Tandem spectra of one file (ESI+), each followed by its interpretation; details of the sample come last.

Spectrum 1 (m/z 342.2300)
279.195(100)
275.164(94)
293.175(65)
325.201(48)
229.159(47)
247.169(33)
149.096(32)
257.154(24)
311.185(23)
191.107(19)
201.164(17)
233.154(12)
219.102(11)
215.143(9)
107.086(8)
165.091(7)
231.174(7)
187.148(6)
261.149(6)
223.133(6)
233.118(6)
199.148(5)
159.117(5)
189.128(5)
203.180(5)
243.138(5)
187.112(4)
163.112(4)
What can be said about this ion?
Fragments with one fitting formula: 149.096 C10H13O+, 107.086 C8H11+. It comes off at 10.0 min.

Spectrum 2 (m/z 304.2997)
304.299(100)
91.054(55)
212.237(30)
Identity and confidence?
Benzododecinium, CCCCCCCCCCCC[N+](C)(C)Cc1ccccc1 or a close isomer (C21H38N, [M]+). Estimated probability 0.97. It comes off at 10.0 min.
Fragment ions: 304.299 C21H38N+ (precursor) | 212.237 C14H30N+ (C7H8 lost) | 91.054 C7H7+
Possible structures for C21H38N [M]+ (probability): Benzododecinium, CCCCCCCCCCCC[N+](C)(C)Cc1ccccc1, p=97% | something else, p=3%

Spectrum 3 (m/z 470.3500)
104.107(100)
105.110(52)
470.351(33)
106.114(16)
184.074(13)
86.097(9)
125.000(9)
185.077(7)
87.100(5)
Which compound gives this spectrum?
Fragments with one fitting formula: 104.107 C5H14NO+, 86.097 C5H12N+. Commonly read as 104.107 (choline), though other structures fit. It comes off at 10.1 min.

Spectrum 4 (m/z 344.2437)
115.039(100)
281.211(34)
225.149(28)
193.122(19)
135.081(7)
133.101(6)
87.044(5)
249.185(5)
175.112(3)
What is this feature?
Best ion formula, uncertain: C18H34NO5+. Estimated probability 0.55. It comes off at 10.0 min.
Fragment ions: 281.211 C17H29O3+ (CH5NO2 lost) | 249.185 C16H25O2+ (C2H9NO3 lost) | 225.149 C13H21O3+ | 135.081 C9H11O+ | 133.101 C10H13+ | 115.039 C5H7O3+ | 87.044 C4H7O2+

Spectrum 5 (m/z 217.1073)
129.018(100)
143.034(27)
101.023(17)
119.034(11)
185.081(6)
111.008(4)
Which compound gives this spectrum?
Best ion formula, uncertain: C10H17O5+. Estimated probability 0.84. It comes off at 9.8 min.
Fragment ions: 185.081 C9H13O4+ (CH4O lost) | 143.034 C6H7O4+ (C4H10O lost) | 129.018 C5H5O4+ (C5H12O lost) | 119.034 C4H7O4+ (C6H10O lost) | 101.023 C4H5O3+

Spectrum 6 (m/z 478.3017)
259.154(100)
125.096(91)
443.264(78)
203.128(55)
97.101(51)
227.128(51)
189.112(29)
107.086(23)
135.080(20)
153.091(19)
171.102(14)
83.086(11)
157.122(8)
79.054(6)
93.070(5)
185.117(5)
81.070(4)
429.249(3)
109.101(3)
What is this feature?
Best ion formula, uncertain: C23H44NO9+. It comes off at 10.0 min.
Fragment ions: 443.264 C23H39O8+ (H2O + NH3 lost) | 259.154 C13H23O5+ | 227.128 C12H19O4+ | 203.128 C10H19O4+ | 189.112 C9H17O4+ | 185.117 C10H17O3+ | 171.102 C9H15O3+ | 157.122 C9H17O2+ | 153.091 C9H13O2+ | 135.080 C9H11O+ | 125.096 C8H13O+ | 107.086 C8H11+ | 97.101 C7H13+ | 93.070 C7H9+ | 83.086 C6H11+ | 81.070 C6H9+ | 79.054 C6H7+

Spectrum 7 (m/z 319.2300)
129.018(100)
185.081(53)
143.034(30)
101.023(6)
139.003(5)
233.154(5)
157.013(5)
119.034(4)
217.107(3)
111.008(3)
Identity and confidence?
Fragments with one fitting formula: 101.023 C4H5O3+. It comes off at 9.9 min.

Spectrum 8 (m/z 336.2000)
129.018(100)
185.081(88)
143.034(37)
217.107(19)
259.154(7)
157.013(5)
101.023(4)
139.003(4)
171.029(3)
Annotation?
Fragments with one fitting formula: 129.018 C5H5O4+. It comes off at 9.9 min.

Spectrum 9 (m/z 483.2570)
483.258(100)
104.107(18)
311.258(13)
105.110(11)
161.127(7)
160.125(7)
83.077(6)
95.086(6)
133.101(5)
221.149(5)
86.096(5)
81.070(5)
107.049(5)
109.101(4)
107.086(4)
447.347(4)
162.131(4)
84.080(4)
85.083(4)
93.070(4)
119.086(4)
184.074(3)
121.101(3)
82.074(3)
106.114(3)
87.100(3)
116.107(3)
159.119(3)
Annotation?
Fragments with one fitting formula: 133.101 C10H13+, 121.101 C9H13+, 119.086 C9H11+, 116.107 C6H14NO+, 109.101 C8H13+, 107.086 C8H11+, 107.049 C7H7O+, 104.107 C5H14NO+, 95.086 C7H11+, 93.070 C7H9+, 86.096 C5H12N+, 81.070 C6H9+. Commonly read as 104.107 (choline), though other structures fit. It comes off at 10.1 min.

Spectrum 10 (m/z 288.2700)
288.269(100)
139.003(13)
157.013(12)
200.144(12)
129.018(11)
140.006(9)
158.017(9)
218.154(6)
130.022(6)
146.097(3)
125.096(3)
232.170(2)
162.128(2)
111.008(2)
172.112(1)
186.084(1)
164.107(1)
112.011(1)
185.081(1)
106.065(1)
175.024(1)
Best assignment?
Fragments with one fitting formula: 162.128 C11H16N+, 146.097 C10H12N+, 106.065 C7H8N+. It comes off at 9.8 min.

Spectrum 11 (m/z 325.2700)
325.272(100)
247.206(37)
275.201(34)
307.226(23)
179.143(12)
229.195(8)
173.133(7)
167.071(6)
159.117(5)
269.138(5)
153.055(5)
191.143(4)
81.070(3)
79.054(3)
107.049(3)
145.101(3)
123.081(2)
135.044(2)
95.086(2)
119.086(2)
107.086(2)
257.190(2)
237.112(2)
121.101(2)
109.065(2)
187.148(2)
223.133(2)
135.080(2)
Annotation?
Fragments with one fitting formula: 123.081 C8H11O+, 121.101 C9H13+, 119.086 C9H11+, 109.065 C7H9O+, 107.086 C8H11+, 107.049 C7H7O+, 95.086 C7H11+, 81.070 C6H9+, 79.054 C6H7+. It comes off at 9.8 min.

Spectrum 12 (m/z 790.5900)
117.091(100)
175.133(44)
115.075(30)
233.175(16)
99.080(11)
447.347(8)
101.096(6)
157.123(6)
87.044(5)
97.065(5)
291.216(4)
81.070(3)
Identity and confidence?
Likely CC(O)COC(C)COC(C)COC(C)COC(C)COC(C)COC(C)COC(C)COC(C)COC(C)COC(C)COC(C)COC(C)CO (C39H80O14, [M+NH4]+). Estimated probability 0.76. It comes off at 10.1 min.
Fragment ions: 233.175 C12H25O4+ | 175.133 C9H19O3+ | 157.123 C9H17O2+ | 117.091 C6H13O2+ | 115.075 C6H11O2+ | 101.096 C6H13O+ | 99.080 C6H11O+ | 97.065 C6H9O+ | 87.044 C4H7O2+
Possible structures for C39H80O14 [M+NH4]+ (probability): CC(O)COC(C)COC(C)COC(C)COC(C)COC(C)COC(C)COC(C)COC(C)COC(C)COC(C)COC(C)COC(C)CO, p=76% | something else, p=24%

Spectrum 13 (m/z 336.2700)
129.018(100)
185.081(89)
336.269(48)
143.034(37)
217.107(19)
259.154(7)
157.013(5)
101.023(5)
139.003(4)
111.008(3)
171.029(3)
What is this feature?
Fragments with one fitting formula: 129.018 C5H5O4+. It comes off at 9.8 min.

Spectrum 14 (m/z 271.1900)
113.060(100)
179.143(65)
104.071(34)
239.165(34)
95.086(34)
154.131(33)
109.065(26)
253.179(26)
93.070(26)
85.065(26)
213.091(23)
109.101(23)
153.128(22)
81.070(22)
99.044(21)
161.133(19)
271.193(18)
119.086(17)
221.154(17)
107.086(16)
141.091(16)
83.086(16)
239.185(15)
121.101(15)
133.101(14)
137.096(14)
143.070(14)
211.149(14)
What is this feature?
Best ion formula, uncertain: C15H27O4+. Estimated probability 0.81. It comes off at 9.9 min.
Fragment ions: 271.193 C15H27O4+ (precursor) | 239.165 C14H23O3+ (CH4O lost) | 221.154 C14H21O2+ (CH6O2 lost) | 179.143 C12H19O+ (C3H8O3 lost) | 161.133 C12H17+ | 153.128 C10H17O+ | 143.070 C7H11O3+ | 141.091 C8H13O2+ | 137.096 C9H13O+ | 133.101 C10H13+ | 121.101 C9H13+ | 119.086 C9H11+ | 113.060 C6H9O2+ | 109.101 C8H13+ | 109.065 C7H9O+ | 107.086 C8H11+ | 99.044 C5H7O2+ | 95.086 C7H11+ | 93.070 C7H9+ | 85.065 C5H9O+ | 83.086 C6H11+ | 81.070 C6H9+

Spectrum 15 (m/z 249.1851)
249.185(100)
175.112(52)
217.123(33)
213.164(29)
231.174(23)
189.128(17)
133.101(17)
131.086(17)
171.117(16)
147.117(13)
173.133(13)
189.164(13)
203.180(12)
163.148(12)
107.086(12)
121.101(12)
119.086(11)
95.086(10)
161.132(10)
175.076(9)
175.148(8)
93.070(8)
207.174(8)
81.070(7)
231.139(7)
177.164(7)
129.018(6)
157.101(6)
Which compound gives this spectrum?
The ion is C16H25O2+. This scan alone may not settle the call. Estimated probability 0.98. It comes off at 9.9 min.
Fragment ions: 249.185 C16H25O2+ (precursor) | 231.174 C16H23O+ (H2O lost) | 213.164 C16H21+ (2 H2O lost) | 207.174 C14H23O+ (C2H2O lost) | 203.180 C15H23+ (CH2O2 lost) | 189.164 C14H21+ (C2H4O2 lost) | 189.128 C13H17O+ (C3H8O lost) | 177.164 C13H21+ (C3H4O2 lost) | 175.148 C13H19+ (C3H6O2 lost) | 175.112 C12H15O+ (C4H10O lost) | 173.133 C13H17+ (C3H8O2 lost) | 171.117 C13H15+ (C3H10O2 lost) | 163.148 C12H19+ (C4H6O2 lost) | 161.132 C12H17+ (C4H8O2 lost) | 147.117 C11H15+ | 133.101 C10H13+ | 131.086 C10H11+ | 121.101 C9H13+ | 119.086 C9H11+ | 107.086 C8H11+ | 95.086 C7H11+ | 93.070 C7H9+ | 81.070 C6H9+

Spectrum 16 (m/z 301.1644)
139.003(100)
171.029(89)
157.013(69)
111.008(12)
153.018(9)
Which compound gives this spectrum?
C15H25O6+; most likely C15H24O6 as [M+H]+. No structure assigned. Estimated probability 0.85. It comes off at 10.1 min.
Fragment ions: 171.029 C7H7O5+ | 157.013 C6H5O5+ | 153.018 C7H5O4+ | 111.008 C5H3O3+
Possible structures for C15H24O6 [M+H]+ (probability): CCCCOC(=O)C=C(CC(=O)OCCCC)C(=O)OC (in silico), p=10% | CCCCOC(=O)CC(=CC(=O)OC)C(=O)OCCCC (in silico), p=6% | something else, p=84%

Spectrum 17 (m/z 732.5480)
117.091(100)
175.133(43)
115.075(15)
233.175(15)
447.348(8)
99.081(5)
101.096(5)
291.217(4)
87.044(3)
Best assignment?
Likely PPG (12), CC(O)COC(C)COC(C)COC(C)COC(C)COC(C)COC(C)COC(C)COC(C)COC(C)COC(C)COC(C)CO (C36H74O13, [M+NH4]+). Estimated probability 0.89. It comes off at 9.8 min.
Fragment ions: 291.217 C15H31O5+ | 233.175 C12H25O4+ | 175.133 C9H19O3+ | 117.091 C6H13O2+ | 115.075 C6H11O2+ | 101.096 C6H13O+ | 99.081 C6H11O+
Possible structures for C36H74O13 [M+NH4]+ (probability): PPG (12), CC(O)COC(C)COC(C)COC(C)COC(C)COC(C)COC(C)COC(C)COC(C)COC(C)COC(C)COC(C)CO, p=89% | something else, p=11%

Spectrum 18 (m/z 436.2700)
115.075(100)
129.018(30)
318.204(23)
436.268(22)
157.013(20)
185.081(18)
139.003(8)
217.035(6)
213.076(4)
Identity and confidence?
Best ion formula, uncertain: C24H38NO6+. Another ion of the same compound would help confirm this. Estimated probability 0.56. It comes off at 10.0 min.
Fragment ions: 436.268 C24H38NO6+ (precursor) | 185.081 C9H13O4+ | 157.013 C6H5O5+ | 129.018 C5H5O4+ | 115.075 C6H11O2+

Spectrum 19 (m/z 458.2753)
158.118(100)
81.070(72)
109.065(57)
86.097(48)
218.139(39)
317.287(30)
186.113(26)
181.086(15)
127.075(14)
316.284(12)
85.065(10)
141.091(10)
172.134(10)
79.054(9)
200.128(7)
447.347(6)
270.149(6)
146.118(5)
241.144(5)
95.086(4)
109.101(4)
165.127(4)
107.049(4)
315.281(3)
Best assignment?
Best ion formula, uncertain: C23H40NO8+. Estimated probability 0.52. It comes off at 10.1 min.
Fragment ions: 241.144 C13H21O4+ | 218.139 C10H20NO4+ | 200.128 C10H18NO3+ | 186.113 C9H16NO3+ | 181.086 C10H13O3+ | 172.134 C9H18NO2+ | 158.118 C8H16NO2+ | 146.118 C7H16NO2+ | 141.091 C8H13O2+ | 127.075 C7H11O2+ | 109.065 C7H9O+ | 95.086 C7H11+ | 86.097 C5H12N+ | 85.065 C5H9O+ | 81.070 C6H9+ | 79.054 C6H7+

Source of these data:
Source given for the study: environmental samples
MS platform: Q Exactive
Study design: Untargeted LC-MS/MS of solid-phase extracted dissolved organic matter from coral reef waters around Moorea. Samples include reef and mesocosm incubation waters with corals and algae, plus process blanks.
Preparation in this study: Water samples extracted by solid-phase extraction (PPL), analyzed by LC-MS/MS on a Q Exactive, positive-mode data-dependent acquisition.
Setting: coral reef, Moorea
Material: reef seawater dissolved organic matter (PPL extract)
Extract: solid-phase extraction (PPL)
Title: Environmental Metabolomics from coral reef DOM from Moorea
